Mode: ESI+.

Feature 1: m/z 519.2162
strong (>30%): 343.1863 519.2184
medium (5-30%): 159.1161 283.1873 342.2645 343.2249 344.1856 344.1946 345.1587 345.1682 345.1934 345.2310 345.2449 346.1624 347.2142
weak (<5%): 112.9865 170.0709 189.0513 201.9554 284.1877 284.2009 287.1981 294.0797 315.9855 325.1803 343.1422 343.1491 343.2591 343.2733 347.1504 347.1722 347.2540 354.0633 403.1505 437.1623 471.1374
Likely formula C25H36O10 ([M+Na]+, ion C25H36NaO10+). This scan alone may not settle the call. tR 415 s. Collision energy 15.
Annotated peaks: 519.2184 precursor; 345.2449 C22H33O3+; 345.1934 C17H29O7+; 343.1863 C19H28NaO4+; 283.1873 C14H28NaO4+; 189.0513 C9H10NaO3+; 159.1161 C12H15+

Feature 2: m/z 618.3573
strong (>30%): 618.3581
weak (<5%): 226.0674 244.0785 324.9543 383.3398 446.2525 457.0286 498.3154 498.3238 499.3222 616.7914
Tentatively CC(=O)NC1C(OC2CCC3(C)C(C2)CC(O)C2C3CCC3(C)C(C(C)CCC(=O)O)CCC23)OC(CO)C(O)C1O or a related isomer (C32H53NO9, [M+Na]+). tR 406 s. Collision energy 15.
Possible structures for C32H53NO9 [M+Na]+ (probability): CC(=O)NC1C(OC2CCC3(C)C(C2)CC(O)C2C3CCC3(C)C(C(C)CCC(=O)O)CCC23)OC(CO)C(O)C1O: 0.11; CC(=O)NC1C(OC2CC3C4CCC(C(C)CCC(=O)O)C4(C)CCC3C3(C)CCC(O)CC23)OC(CO)C(O)C1O: 0.11; CC(=O)NC1C(OC2CCC3(C)C(CCC4C3CC(O)C3(C)C(C(C)CCC(=O)O)CCC43)C2)OC(CO)C(O)C1O: 0.09; CC(=O)NC1C(OC2CC3CC(O)CCC3(C)C3CCC4(C)C(C(C)CCC(=O)O)CCC4C23)OC(CO)C(O)C1O: 0.06; CC(=O)NC1C(OC2CCC3(C)C(C2)C(O)CC2C4CCC(C(C)CCC(=O)O)C4(C)CCC23)OC(CO)C(O)C1O: 0.05; something else: 0.58
Annotated peaks: 618.3581 precursor; 499.3222 C25H48NaO8+; 244.0785 C8H15NNaO6+; 226.0674 C8H13NNaO5+

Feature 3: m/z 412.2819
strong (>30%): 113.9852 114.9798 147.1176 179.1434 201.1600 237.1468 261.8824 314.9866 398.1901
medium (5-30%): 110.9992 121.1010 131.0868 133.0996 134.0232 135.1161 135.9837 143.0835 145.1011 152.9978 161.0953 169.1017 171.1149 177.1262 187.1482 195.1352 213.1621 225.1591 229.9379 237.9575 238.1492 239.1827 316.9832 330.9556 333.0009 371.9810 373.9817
Tentative composition C26H38NO3+. This scan alone may not settle the call. Some main peaks are unassigned, so the spectrum may be mixed. tR 416 s. Collision energy 15.

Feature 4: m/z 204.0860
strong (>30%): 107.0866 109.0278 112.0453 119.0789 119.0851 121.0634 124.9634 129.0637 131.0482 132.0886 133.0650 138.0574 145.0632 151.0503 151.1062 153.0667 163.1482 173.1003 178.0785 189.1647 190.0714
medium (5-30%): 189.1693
Composition C8H14NO5+; not identified further. This scan alone may not settle the call. Some main peaks are unassigned, so the spectrum may be mixed. tR 408 s. Collision energy 15.

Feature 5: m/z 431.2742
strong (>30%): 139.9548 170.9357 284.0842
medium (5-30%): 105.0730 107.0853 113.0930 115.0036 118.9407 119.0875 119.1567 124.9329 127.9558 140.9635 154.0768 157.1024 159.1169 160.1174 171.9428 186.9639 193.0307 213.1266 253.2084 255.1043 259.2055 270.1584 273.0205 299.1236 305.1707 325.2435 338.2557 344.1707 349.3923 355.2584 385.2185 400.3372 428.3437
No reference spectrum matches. Formula: undetermined. By mass alone: 159.1169 C12H15+, 157.1024 C12H13+, 115.0036 C4H3O4+. tR 412 s. Collision energy 15.

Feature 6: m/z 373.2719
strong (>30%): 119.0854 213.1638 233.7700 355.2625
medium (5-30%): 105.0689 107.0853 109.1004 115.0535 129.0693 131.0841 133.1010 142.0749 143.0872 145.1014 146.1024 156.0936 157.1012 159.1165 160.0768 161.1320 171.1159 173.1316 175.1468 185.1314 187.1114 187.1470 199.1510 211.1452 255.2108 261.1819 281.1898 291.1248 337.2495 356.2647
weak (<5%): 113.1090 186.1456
Tentative composition C24H37O3+. Class: Steroids and steroid derivatives. tR 411 s. Collision energy 15.
Annotated peaks: 355.2625 C24H35O2+ (H2O lost); 255.2108 C19H27+; 213.1638 C16H21+; 187.1470 C14H19+; 187.1114 C13H15O+; 185.1314 C14H17+; 175.1468 C13H19+; 173.1316 C13H17+; 171.1159 C13H15+; 161.1320 C12H17+; 159.1165 C12H15+; 157.1012 C12H13+; 145.1014 C11H13+; 133.1010 C10H13+; 129.0693 C10H9+; 119.0854 C9H11+; 115.0535 C9H7+; 109.1004 C8H13+; 107.0853 C8H11+; 105.0689 C8H9+

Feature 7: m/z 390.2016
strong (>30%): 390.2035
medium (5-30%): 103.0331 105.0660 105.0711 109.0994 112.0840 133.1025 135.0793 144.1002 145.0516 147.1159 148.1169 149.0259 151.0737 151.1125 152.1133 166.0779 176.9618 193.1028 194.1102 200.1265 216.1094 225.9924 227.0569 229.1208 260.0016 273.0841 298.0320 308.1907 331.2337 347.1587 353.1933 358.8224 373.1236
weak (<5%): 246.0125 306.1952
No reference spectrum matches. Formula: undetermined. By mass alone: 133.1025 C10H13+, 105.0711 C8H9+. tR 420 s. Collision energy 15.

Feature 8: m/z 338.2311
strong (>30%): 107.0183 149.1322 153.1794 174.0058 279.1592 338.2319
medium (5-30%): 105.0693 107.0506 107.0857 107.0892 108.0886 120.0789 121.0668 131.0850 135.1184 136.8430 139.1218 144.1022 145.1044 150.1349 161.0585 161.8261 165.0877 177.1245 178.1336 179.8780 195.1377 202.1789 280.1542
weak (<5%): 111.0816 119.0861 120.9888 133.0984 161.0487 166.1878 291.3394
Tentative composition C19H32NO4+. This scan alone may not settle the call. tR 406 s. Collision energy 15.

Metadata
Instrument: Waters SYNAPT G2-S
